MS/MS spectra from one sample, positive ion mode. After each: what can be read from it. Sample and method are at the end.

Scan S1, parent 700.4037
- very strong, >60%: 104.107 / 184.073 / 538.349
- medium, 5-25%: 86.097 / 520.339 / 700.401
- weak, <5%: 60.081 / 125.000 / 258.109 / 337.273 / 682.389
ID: Mass differences fit C6H10O5 to 538.349, C6H12O6 to 520.339. Low-mass fragments fit 104.107 C5H14NO+, 86.097 C5H12N+. Possible markers: 104.107 (choline). Candidate ion formulas, none certain: C37H59NNaO10+ (score 0.40, explains 95%). Retention 361 s.

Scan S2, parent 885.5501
- very strong, >60%: 547.233 [C33H31N4O4+] / 607.254 [C35H35N4O6+]
- medium, 5-25%: 579.259 [C34H35N4O5+] / 606.246 [C35H34N4O6+•] / 857.556 [C54H73N4O5+ (CO lost)] / 885.550 [C55H73N4O6+ (precursor)]
- weak, <5%: 69.070 / 83.085 / 519.240 / 575.227 / 605.240
ID: Tentatively Pheophytin-b, C=Cc1c(C)c2cc3nc(c4c5[nH]c(cc6nc(cc1[nH]2)C(C=O)=C6CC)c(C)c5C(=O)C4C(=O)OC)C(CCC(=O)OCC=C(C)CCCC(C)CCCC(C)CCCC(C)C)C3C or a related isomer (C55H72N4O6, [M+H]+). Likely class: Tetrapyrroles and derivatives. Retention 465 s.
Possible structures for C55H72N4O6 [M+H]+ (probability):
- Pheophytin-b, C=Cc1c(C)c2cc3nc(c4c5[nH]c(cc6nc(cc1[nH]2)C(C=O)=C6CC)c(C)c5C(=O)C4C(=O)OC)C(CCC(=O)OCC=C(C)CCCC(C)CCCC(C)CCCC(C)C)C3C (0.67)
- none of these (0.33)

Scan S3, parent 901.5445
- very strong, >60%: 623.247 [C35H35N4O7+]
- strong, 25-60%: 563.227 [C33H31N4O5+] / 605.239 [C35H33N4O6+]
- medium, 5-25%: 545.217 [C33H29N4O4+] / 573.214 [C34H29N4O5+] / 591.229 / 622.238 / 901.553 [C55H73N4O7+ (precursor)]
- weak, <5%: 62.927 / 162.179 / 164.086 / 202.771 / 338.115 / 340.996 / 375.683 / 441.026 / 517.227 / 529.223 / 547.236 / 562.225 / 577.238 / 579.253 / 745.787 / 764.342 / 841.519 / 873.548 / 884.986
ID: Ion formula probably C55H73N4O7+. Retention 483 s.
Possible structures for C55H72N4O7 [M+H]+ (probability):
- C=CC1=C(C)C2=NC1=CC1=NC(=C(CC)C1=CO)C=c1[nH]c3c(c1C)C(=O)C(O)(C(=O)OC)C=3C1=NC(=C2)C(C)C1CCC(=O)OCC=C(C)CCCC(C)CCCC(C)CCCC(C)C (0.50)
- none of these (0.50)

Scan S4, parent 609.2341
- very strong, >60%: 147.044 [C9H7O2+]
- strong, 25-60%: 343.153 [C20H23O5+] / 489.191 [C29H29O7+]
- medium, 5-25%: 301.144 [C18H21O4+] / 313.143 [C19H21O4+] / 367.154 [C22H23O5+] / 409.162 / 443.185 [C28H27O5+] / 445.183 / 463.195 [C24H31O9+] / 471.182 [C29H27O6+] / 609.233 [C33H37O11+ (precursor)]
- weak, <5%: 68.072 / 80.012 / 119.049 / 222.064 / 224.899 / 249.074 / 255.731 / 271.132 / 327.158 / 339.159 / 355.154 / 397.162 / 447.180
ID: Ion formula probably C33H37O11+. Retention 362 s.

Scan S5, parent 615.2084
- very strong, >60%: 163.039 [C9H7O3+]
- medium, 5-25%: 247.059 [C13H11O5+] / 273.077 [C15H13O5+] / 277.071 [C14H13O6+] / 303.121 / 333.133 [C18H21O6+] / 337.095 / 337.133 / 343.081 [C18H15O7+] / 399.144 [C22H23O7+] / 453.175 [C22H29O10+] / 477.155 [C27H25O8+] / 495.163 [C27H27O9+] / 603.203
- weak, <5%: 208.048 / 230.002 / 295.960 / 337.194 [C26H25+] / 384.866 / 550.975
ID: C31H35O13+; most likely C31H34O13 as [M+H]+. No structure assigned. Retention 367 s.

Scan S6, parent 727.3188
- very strong, >60%: 249.075 [C13H13O5+]
- strong, 25-60%: 403.210 [C23H31O6+]
- medium, 5-25%: 81.070 [C6H9+] / 125.023 [C6H5O3+] / 261.074 / 347.147
- weak, <5%: 137.132 [C10H17+] / 147.044 / 151.040 / 175.867 / 207.064 / 302.210 / 315.122 [C18H19O5+] / 616.842 / 686.307
ID: Ion formula probably C35H51O16+. Retention 350 s.

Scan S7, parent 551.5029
- very strong, >60%: 551.503 [C35H67O4+ (precursor)]
- strong, 25-60%: 57.071 [C4H9+] / 71.086 [C5H11+] / 85.102 [C6H13+] / 95.086 [C7H11+] / 109.101 [C8H13+]
- medium, 5-25%: 67.055 [C5H7+] / 69.070 [C5H9+] / 81.070 [C6H9+] / 83.086 [C6H11+] / 97.101 [C7H13+] / 104.946 / 123.117 [C9H15+] / 127.921 / 172.956 / 236.770 / 239.237 [C16H31O+] / 337.185 / 337.219 / 437.299 / 452.519 / 500.415 / 518.392
ID: Ion formula probably C35H67O4+. Retention 441 s.

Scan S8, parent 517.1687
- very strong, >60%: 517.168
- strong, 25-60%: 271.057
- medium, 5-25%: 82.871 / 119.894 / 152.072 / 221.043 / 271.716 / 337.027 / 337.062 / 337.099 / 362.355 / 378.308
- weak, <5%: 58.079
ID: The ion is C24H30NaO11+. This ion alone may not settle the call. Retention 357 s.

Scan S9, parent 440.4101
- very strong, >60%: 440.408 [C27H54NO3+ (precursor)]
- strong, 25-60%: 340.320 [C21H42NO2+]
- medium, 5-25%: 283.262 / 300.289 [C18H38NO2+] / 337.151
- weak, <5%: 69.912 / 75.884 / 123.117 [C9H15+] / 227.086 / 295.188 / 336.954
ID: C27H54NO3+; most likely C27H53NO3 as [M+H]+. No structure assigned. Retention 451 s.
Possible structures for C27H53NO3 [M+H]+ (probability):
- CCCCCCCCCCCCCCCC(=O)OCCN1C(C)(C)CC(O)CC1(C)C (in silico) (0.22)
- none of these (0.78)

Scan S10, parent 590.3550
- very strong, >60%: 410.289 [C23H40NO5+]
- strong, 25-60%: 428.299 [C23H42NO6+]
- medium, 5-25%: 60.045 / 89.060 [C4H9O2+] / 114.055 / 260.237 [C18H30N+] / 261.221 [C18H29O+] / 278.248 [C18H32NO+] / 296.258 [C18H34NO2+] / 314.269 [C18H36NO3+] / 337.138 / 392.279 [C23H38NO4+]
- weak, <5%: 109.101 / 113.930 / 121.101 / 132.065 / 133.086 / 135.116 / 156.066 / 181.056 / 216.087 / 243.211 [C18H27+] / 246.251 / 279.232 [C18H31O2+] / 284.941 / 337.096 / 374.270 / 427.320
ID: Ion formula probably C29H52NO11+. A better scan would help confirm this. Retention 388 s.

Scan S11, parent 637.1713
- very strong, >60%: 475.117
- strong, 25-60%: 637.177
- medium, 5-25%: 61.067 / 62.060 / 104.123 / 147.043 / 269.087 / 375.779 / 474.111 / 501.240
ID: Mass differences fit C6H10O5 to 475.117. Low-mass fragments fit 62.060 C2H8NO+. Retention 349 s.

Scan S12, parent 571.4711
- very strong, >60%: 571.471 [C37H63O4+ (precursor)]
- strong, 25-60%: 69.070 [C5H9+] / 83.086 [C6H11+] / 93.070 [C7H9+] / 95.086 [C7H11+] / 97.101 [C7H13+] / 121.101 [C9H13+]
- medium, 5-25%: 55.055 [C4H7+] / 57.071 [C4H9+] / 67.055 [C5H7+] / 71.086 [C5H11+] / 79.055 [C6H7+] / 81.070 [C6H9+] / 85.101 [C6H13+] / 91.055 [C7H7+] / 105.070 [C8H9+] / 107.086 [C8H11+] / 109.101 [C8H13+] / 111.117 [C8H15+] / 119.085 [C9H11+] / 131.085 [C10H11+] / 133.101 [C10H13+] / 135.117 [C10H15+] / 147.117 [C11H15+] / 149.132 [C11H17+] / 159.116 [C12H15+] / 261.221 [C18H29O+]
- weak, <5%: 161.132 [C12H17+]
ID: Ion formula probably C37H63O4+. Retention 468 s.

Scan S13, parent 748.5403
- very strong, >60%: 89.060 [C4H9O2+] / 133.086 [C6H13O3+]
- medium, 5-25%: 57.071 [C4H9+] / 71.086 [C5H11+] / 73.065 [C4H9O+] / 85.102 [C6H13+] / 87.044 [C4H7O2+] / 117.091 [C6H13O2+] / 141.163 [C10H21+] / 177.112 [C8H17O4+] / 221.138 [C10H21O5+]
- weak, <5%: 81.070 / 83.086 / 95.086 / 97.102 / 99.117 / 131.070 / 135.101 / 135.117 / 151.075 / 175.096 / 184.074 / 185.190 / 273.242 / 546.729 / 591.357 / 708.416 / 731.516
ID: Tentatively CCCCCCCCCCOCCOCCOCCOCCOCCOCCOCCOCCOCCOCCOCCOCCOCCO or a related isomer (C36H74O14, [M+NH4]+). Likely class: Organooxygen compounds. Retention 485 s.
Possible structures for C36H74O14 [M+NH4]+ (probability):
- CCCCCCCCCCOCCOCCOCCOCCOCCOCCOCCOCCOCCOCCOCCOCCOCCO (0.60)
- none of these (0.40)

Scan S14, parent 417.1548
- very strong, >60%: 167.070 [C9H11O3+] / 417.155 [C22H25O8+ (precursor)]
- strong, 25-60%: 181.049 [C9H9O4+] / 387.144 [C21H23O7+ (CH2O lost)]
- medium, 5-25%: 173.060 [C11H9O2+] / 191.070 [C11H11O3+] / 201.163 [C15H21+] / 202.167 / 205.086 [C12H13O3+] / 220.178 / 233.080 [C13H13O4+] / 235.097 [C13H15O4+] / 267.065 [C16H11O4+] / 285.075 [C16H13O5+] / 337.032 / 337.067
- weak, <5%: 107.086 / 147.116 [C11H15+] / 195.066 / 210.195 / 217.086 / 219.175 / 232.773 / 243.816 / 261.094 / 337.102 / 399.141
ID: [M+H-H2O]+ of C22H26O9; best candidate, uncertain: Ciwujiatone, COc1cc(C(=O)C2COC(c3cc(OC)c(O)c(OC)c3)C2CO)cc(OC)c1O. Likely class: Furanoid lignans. Retention 346 s.
Possible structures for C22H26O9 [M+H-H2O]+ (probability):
- Ciwujiatone, COc1cc(C(=O)C2COC(c3cc(OC)c(O)c(OC)c3)C2CO)cc(OC)c1O (0.56)
- COc1cc(C2OCC3C2COC3(O)c2cc(OC)c(O)c(OC)c2)cc(OC)c1O (in silico) (0.03)
- none of these (0.41)

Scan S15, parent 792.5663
- very strong, >60%: 89.060 [C4H9O2+] / 133.086 [C6H13O3+]
- medium, 5-25%: 57.071 [C4H9+] / 71.086 [C5H11+] / 85.102 [C6H13+] / 87.044 [C4H7O2+] / 117.091 [C6H13O2+] / 141.164 [C10H21+] / 177.112 [C8H17O4+] / 184.073
- weak, <5%: 69.070 / 73.065 [C4H9O+] / 83.086 / 91.076 / 97.101 / 99.117 / 107.070 / 130.086 / 131.070 [C6H11O3+] / 135.101 / 161.117 / 175.096 / 221.138 / 273.242 / 283.174 / 604.108 / 775.540 / 792.558
ID: [M+NH4]+ of C38H78O15; probably CCCCCCCCCCOCCOCCOCCOCCOCCOCCOCCOCCOCCOCCOCCOCCOCCOCCO or a near isomer. Likely class: Organooxygen compounds. Retention 483 s.
Possible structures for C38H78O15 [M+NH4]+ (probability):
- CCCCCCCCCCOCCOCCOCCOCCOCCOCCOCCOCCOCCOCCOCCOCCOCCOCCO (0.71)
- none of these (0.29)

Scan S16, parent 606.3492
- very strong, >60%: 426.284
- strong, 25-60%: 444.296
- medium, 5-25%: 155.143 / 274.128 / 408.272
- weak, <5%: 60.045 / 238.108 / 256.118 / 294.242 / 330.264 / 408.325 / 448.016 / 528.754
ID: Mass differences fit C6H10O5 to 444.296. Candidate ion formulas, none certain: C29H52NO12+ (score 0.54, explains 91%). Under C29H52NO12+: main product ions: 444.296 C23H42NO7+, 426.284 C23H40NO6+, 330.264 C18H36NO4+, 294.242 C18H32NO2+, 274.128 C12H20NO6+, 155.143 C10H19O+. Retention 402 s.

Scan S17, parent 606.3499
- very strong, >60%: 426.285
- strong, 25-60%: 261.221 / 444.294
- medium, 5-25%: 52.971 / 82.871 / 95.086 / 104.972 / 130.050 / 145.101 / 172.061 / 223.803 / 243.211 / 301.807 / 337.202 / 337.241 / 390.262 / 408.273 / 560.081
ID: Low-mass fragments fit 145.101 C11H13+, 130.050 C5H8NO3+, 95.086 C7H11+. Candidate ion formulas, none certain: C29H52NO12+ (score 0.31, explains 72%). Retention 382 s.

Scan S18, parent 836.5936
- very strong, >60%: 89.060 [C4H9O2+] / 133.086 [C6H13O3+]
- medium, 5-25%: 71.086 [C5H11+] / 73.065 [C4H9O+] / 85.102 [C6H13+] / 87.044 [C4H7O2+] / 117.091 [C6H13O2+] / 141.163 [C10H21+] / 175.096 [C8H15O4+] / 177.112 [C8H17O4+]
- weak, <5%: 83.086 / 97.101 / 99.117 / 107.071 / 131.070 [C6H11O3+] / 161.117 / 179.128 / 198.908 / 221.138 [C10H21O5+] / 273.242 / 283.175 / 309.193 / 311.965 / 313.273 [C19H37O3+] / 397.658 / 561.904 / 580.745 / 836.597 [C40H86NO16+ (precursor)]
ID: Tentatively CCCCCCCCCCOCCOCCOCCOCCOCCOCCOCCOCCOCCOCCOCCOCCOCCOCCOCCO or a related isomer (C40H82O16, [M+NH4]+). Likely class: Organooxygen compounds. Retention 482 s.
Possible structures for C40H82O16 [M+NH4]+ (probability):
- CCCCCCCCCCOCCOCCOCCOCCOCCOCCOCCOCCOCCOCCOCCOCCOCCOCCOCCO (0.43)
- none of these (0.57)

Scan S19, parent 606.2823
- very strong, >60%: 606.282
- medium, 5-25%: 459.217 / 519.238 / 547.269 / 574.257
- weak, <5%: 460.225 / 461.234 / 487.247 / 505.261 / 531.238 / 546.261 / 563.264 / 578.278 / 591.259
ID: Mass differences fit CH4O to 574.257, C2H4O2 to 546.261. Retention 476 s.

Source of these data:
Sample origin: Aloe camperi
Mass spectrometer: Orbitrap Fusion
This injection: setting: botanical garden, adult live plants; material: stem
Project: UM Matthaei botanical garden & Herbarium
Keywords: Plant peptides
